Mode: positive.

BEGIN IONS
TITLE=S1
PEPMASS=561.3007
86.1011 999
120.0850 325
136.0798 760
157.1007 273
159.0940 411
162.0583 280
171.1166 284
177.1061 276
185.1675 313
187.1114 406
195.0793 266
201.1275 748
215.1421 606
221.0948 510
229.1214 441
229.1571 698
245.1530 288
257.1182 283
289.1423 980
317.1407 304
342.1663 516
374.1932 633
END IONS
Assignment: No confident match or formula. RT = 3.5 min

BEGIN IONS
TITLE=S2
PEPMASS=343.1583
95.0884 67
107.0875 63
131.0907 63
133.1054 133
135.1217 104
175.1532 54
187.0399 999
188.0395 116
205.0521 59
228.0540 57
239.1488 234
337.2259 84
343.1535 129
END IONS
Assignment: Candidate ion formulas, none certain: C17H27O5S+ (score 0.11, explains 60%). RT = 5.3 min

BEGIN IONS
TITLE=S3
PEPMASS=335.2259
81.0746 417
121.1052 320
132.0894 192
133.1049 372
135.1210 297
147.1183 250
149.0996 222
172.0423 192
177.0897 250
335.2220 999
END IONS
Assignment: Ion formula probably C20H31O4+. This scan alone may not settle the call. RT = 5.8 min

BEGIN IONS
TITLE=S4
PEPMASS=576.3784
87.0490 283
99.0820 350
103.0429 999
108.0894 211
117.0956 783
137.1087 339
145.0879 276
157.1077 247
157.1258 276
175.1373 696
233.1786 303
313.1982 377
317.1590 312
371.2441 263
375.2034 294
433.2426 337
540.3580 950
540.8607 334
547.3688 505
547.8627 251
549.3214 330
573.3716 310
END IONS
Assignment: Neutral losses: 2 H2O to 540.3580. RT = 7.5 min

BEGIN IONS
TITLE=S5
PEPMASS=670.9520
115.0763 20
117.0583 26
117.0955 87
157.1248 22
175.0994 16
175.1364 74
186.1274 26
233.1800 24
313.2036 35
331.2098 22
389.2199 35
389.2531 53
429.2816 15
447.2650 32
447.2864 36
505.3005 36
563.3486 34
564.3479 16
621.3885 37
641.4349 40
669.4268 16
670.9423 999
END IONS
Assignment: No confident match or formula. RT = 8.4 min

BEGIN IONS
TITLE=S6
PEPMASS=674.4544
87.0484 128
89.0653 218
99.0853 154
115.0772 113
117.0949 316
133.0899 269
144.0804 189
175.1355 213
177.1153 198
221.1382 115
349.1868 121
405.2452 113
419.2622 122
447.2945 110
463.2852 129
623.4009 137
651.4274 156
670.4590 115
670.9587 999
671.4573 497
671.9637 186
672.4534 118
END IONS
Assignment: No confident match or formula. RT = 8.9 min

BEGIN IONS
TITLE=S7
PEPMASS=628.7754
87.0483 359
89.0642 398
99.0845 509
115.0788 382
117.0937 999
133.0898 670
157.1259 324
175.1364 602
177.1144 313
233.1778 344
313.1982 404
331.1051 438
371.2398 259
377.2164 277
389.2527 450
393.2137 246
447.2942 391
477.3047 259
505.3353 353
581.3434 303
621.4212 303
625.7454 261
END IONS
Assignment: Reads as siloxane background ion. This scan alone may not settle the call. (p = 0.84). RT = 9.0 min

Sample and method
Organism: Mus musculus
Acquired on: impact
Run details: material: feces; health: healthy; infection phase: post; time: day 64 post-infection; extract: 50% methanol; treatment: uninfected control; latitude and longitude as deposited: 32.84 N, 117.26 W; method: LC-MS C18 positive ESI, maXis Impact
